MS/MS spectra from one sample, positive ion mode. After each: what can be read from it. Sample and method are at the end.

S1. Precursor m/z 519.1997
++++, over 70%: 285.110
+++, 30 to 70%: 257.079 [C15H13O4+] / 519.201 [C28H32NaO8+ (precursor)]
++, 10 to 30%: 286.113 / 238.123 / 233.081 [C13H13O4+]
+, up to 10%: 251.092 [C13H15O5+] / 475.208 [C27H32NaO6+] / 457.199 [C27H30NaO5+] / 120.044 / 203.070 [C12H11O3+] / 184.072 / 258.080 / 299.126
Tentative composition C28H32NaO8+. Estimated probability 0.51. Retention 292 s.

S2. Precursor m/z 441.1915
++++, over 70%: 273.076 [C15H13O5+]
+++, 30 to 70%: 247.097 [C14H15O4+]
++, 10 to 30%: 423.179 [C25H27O6+] / 177.091 [C11H13O2+] / 274.080 / 149.095
+, up to 10%: 424.185 / 233.081 [C13H13O4+] / 297.075 [C17H13O5+] / 425.163 / 291.087 [C15H15O6+] / 245.081 [C14H13O4+] / 441.194 [C25H29O7+ (precursor)] / 207.100 [C12H15O3+] / 265.109 / 405.169 [C25H25O5+] / 355.192 / 248.099 / 109.101 [C8H13+] / 271.096 [C16H15O4+] / 131.086 [C10H11+] / 231.064
Tentative composition C25H29O7+. Estimated probability 0.65. Retention 294 s.

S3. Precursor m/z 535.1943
++++, over 70%: 233.081 [C13H13O4+] / 285.110 / 251.092 [C13H15O5+] / 273.074
++, 10 to 30%: 255.063 [C13H12NaO4+] / 234.085 / 286.113 / 252.095
+, up to 10%: 274.077 / 204.102 / 235.088
Tentative composition C28H32NaO9+. This ion alone may not settle the call. Estimated probability 0.81. Retention 295 s.

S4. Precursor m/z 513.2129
++++, over 70%: 251.092 [C13H15O5+] / 233.081 [C13H13O4+]
++, 10 to 30%: 252.094 / 234.085
Tentative composition C28H33O9+. A better scan would help confirm this. Estimated probability 0.83. Retention 296 s.
Structure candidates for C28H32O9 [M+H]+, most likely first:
  Bisvertinolone, CC=CC=CC(=O)C1=C(O)C2(C)C3C(C(=O)C=CC=CC)=C(O)C(C)=C(O)C3(C)OC2(O)C(C)(O)C1=O: 0.21
  something else: 0.79

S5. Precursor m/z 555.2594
++++, over 70%: 203.070 [C12H11O3+] / 419.186 [C26H27O5+]
+++, 30 to 70%: 459.216 [C29H31O5+] / 177.090 [C11H13O2+] / 487.212 [C30H31O6+] / 377.175 [C24H25O4+] / 297.111 [C18H17O4+] / 245.117 [C15H17O3+] / 217.122 [C14H17O2+] / 243.100 [C15H15O3+] / 337.143 [C21H21O4+] / 149.096 [C10H13O+] / 175.075 [C11H11O2+] / 401.175 / 297.148 [C19H21O3+] / 283.132 [C18H19O3+] / 447.181 / 215.106 [C14H15O2+] / 169.049 [C8H9O4+] / 135.080 [C9H11O+]
++, 10 to 30%: 121.064 [C8H9O+] / 365.139 [C22H21O5+]
Likely formula C31H38O9 ([M+H]+, ion C31H39O9+). Estimated probability 0.77. Retention 301 s.
Structure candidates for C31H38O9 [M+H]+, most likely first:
  COC12OC3(O)C(=O)C4=C(O)C(=O)C5C(C5(C)C)C4(C)C(C)C3C1C(C)C1(C)C(=C(O)C(=O)C3C1C3(C)C)C2=O: 0.10
  something else: 0.90

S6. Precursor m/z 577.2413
++++, over 70%: 285.110
+++, 30 to 70%: 315.120 / 577.242 [C31H38NaO9+ (precursor)]
++, 10 to 30%: 286.114 / 316.124
+, up to 10%: 533.252 [C30H38NaO7+] / 574.207 / 243.103 / 251.092 / 534.255 / 443.183 / 233.082
Tentative composition C31H38NaO9+. Estimated probability 0.51. Retention 302 s.

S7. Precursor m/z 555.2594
++++, over 70%: 149.096 [C10H13O+] / 203.070 [C12H11O3+]
+++, 30 to 70%: 419.185 [C26H27O5+] / 292.134 / 177.091 [C11H13O2+] / 245.117 [C15H17O3+] / 233.080 [C13H13O4+] / 297.114 / 459.215 [C29H31O5+] / 377.174 [C24H25O4+] / 251.092 / 243.101 [C15H15O3+] / 205.085 [C12H13O3+] / 175.075 [C11H11O2+] / 297.151 / 337.141 [C21H21O4+] / 401.174 / 217.123 / 215.105 [C14H15O2+] / 487.213 / 449.194 [C27H29O6+]
++, 10 to 30%: 169.051
Likely formula C31H38O9 ([M+H]+, ion C31H39O9+). Estimated probability 0.76. Retention 303 s.
Structure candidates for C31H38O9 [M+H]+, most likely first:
  COC12OC3(O)C(=O)C4=C(O)C(=O)C5C(C5(C)C)C4(C)C(C)C3C1C(C)C1(C)C(=C(O)C(=O)C3C1C3(C)C)C2=O: 0.10
  something else: 0.90

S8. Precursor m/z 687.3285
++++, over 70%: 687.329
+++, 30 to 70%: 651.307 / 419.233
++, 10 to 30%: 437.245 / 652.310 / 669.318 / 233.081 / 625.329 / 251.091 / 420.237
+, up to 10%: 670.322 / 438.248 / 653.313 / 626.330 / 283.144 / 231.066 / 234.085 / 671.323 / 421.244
Mass differences fit H2O to 669.318, 2 H2O to 651.307. Ranked ion formulas (unconfirmed): C39H47N2O9+ 0.20. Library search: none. Retention 303 s.

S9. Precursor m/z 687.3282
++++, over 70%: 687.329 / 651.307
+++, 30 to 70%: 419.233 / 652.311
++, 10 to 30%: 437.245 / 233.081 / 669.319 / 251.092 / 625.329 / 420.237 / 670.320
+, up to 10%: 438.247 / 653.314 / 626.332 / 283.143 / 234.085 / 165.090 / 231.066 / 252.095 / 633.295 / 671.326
Mass differences fit H2O to 669.319, 2 H2O to 651.307. Ranked ion formulas (unconfirmed): C39H47N2O9+ 0.22. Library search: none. Retention 304 s.

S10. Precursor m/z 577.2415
++++, over 70%: 577.242 [C31H38NaO9+ (precursor)]
+++, 30 to 70%: 285.110 / 315.121
+, up to 10%: 286.114 / 533.250 [C30H38NaO7+] / 316.124 / 545.215 [C30H34NaO8+] / 559.231 [C31H36NaO8+] / 283.094 [C15H16NaO4+] / 527.207
Tentative composition C31H38NaO9+. Estimated probability 0.51. Retention 312 s.

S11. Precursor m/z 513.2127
++++, over 70%: 259.097 [C15H15O4+] / 233.080 [C13H13O4+]
+++, 30 to 70%: 277.107 [C15H17O5+] / 477.192 [C28H29O7+] / 251.092 [C13H15O5+]
++, 10 to 30%: 217.086 [C13H13O3+] / 381.172 / 449.197 [C27H29O6+] / 177.091 [C11H13O2+] / 260.100 / 257.080 [C15H13O4+] / 301.107 [C17H17O5+] / 203.071 [C12H11O3+] / 241.084 [C15H13O3+] / 245.118
+, up to 10%: 278.110 / 478.196 / 243.104 / 149.097 [C10H13O+] / 135.079 [C9H11O+] / 234.085 / 261.111 [C15H17O4+]
[M+H]+ of C28H32O9; a weak lead is Citrifuran D, CCC=CC=CC1(C)OC(CC2CC3OC(C)C(C)c4c(C)c(O)c(C(=O)O)c(c43)O2)=C(C(=O)O)C1=O or something close to it. Estimated probability 0.50. Retention 313 s.
Structure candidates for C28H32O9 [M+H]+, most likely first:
  Citrifuran D, CCC=CC=CC1(C)OC(CC2CC3OC(C)C(C)c4c(C)c(O)c(C(=O)O)c(c43)O2)=C(C(=O)O)C1=O: 0.38
  something else: 0.62

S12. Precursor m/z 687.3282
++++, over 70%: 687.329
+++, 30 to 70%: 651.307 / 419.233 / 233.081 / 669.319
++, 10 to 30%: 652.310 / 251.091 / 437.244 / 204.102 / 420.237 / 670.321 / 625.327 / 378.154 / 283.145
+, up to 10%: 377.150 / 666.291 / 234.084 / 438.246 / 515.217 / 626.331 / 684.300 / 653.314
Mass differences fit H2O to 669.319, 2 H2O to 651.307. Ranked ion formulas (unconfirmed): C39H47N2O9+ 0.22. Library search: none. Retention 313 s.

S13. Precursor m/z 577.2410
++++, over 70%: 577.242 [C31H38NaO9+ (precursor)]
+++, 30 to 70%: 285.110 / 315.121
+, up to 10%: 286.113 / 533.252 [C30H38NaO7+] / 316.124 / 545.217 / 559.233 / 283.095 [C17H15O4+] / 534.253 / 241.119 [C14H18NaO2+] / 527.204 / 501.223
Tentative composition C31H38NaO9+. Estimated probability 0.51. Retention 319 s.

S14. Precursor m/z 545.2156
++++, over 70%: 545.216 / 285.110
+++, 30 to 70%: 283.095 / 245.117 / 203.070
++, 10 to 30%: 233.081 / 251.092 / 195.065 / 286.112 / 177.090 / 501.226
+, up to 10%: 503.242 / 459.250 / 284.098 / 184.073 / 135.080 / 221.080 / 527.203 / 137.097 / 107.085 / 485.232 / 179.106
Mass differences fit CO2 to 501.226. Fragments with one fitting formula: 137.097 C9H13O+, 107.085 C8H11+. Ranked ion formulas (unconfirmed): C24H37N2O10S+ 0.08. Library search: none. Retention 321 s.

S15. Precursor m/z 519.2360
++++, over 70%: 285.110 / 519.237 [C29H36NaO7+ (precursor)]
+++, 30 to 70%: 475.246 [C28H36NaO5+] / 299.163 / 257.115
++, 10 to 30%: 343.153 / 325.142 / 447.252 / 501.226 [C29H34NaO6+] / 491.244 / 476.250 / 241.120 / 286.113 / 283.131 / 267.100 / 245.117 [C15H17O3+] / 149.096 [C10H13O+] / 203.070 [C12H11O3+]
+, up to 10%: 259.095 [C15H15O4+] / 300.166 / 177.091 [C11H13O2+] / 215.104 [C12H16NaO2+]
Tentative composition C29H36NaO7+. This ion alone may not settle the call. Estimated probability 0.74. Retention 321 s.

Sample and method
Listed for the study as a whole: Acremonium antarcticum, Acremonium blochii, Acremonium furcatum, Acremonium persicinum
Acquired on: impact HD
Preparation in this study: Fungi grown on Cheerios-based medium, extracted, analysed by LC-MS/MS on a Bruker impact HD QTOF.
Method: LC-MS/MS, Bruker impact HD
Medium: Cheerios-based medium
Data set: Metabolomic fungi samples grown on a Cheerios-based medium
Tags: Metabolomic, fungi, Microbes, Cheerios
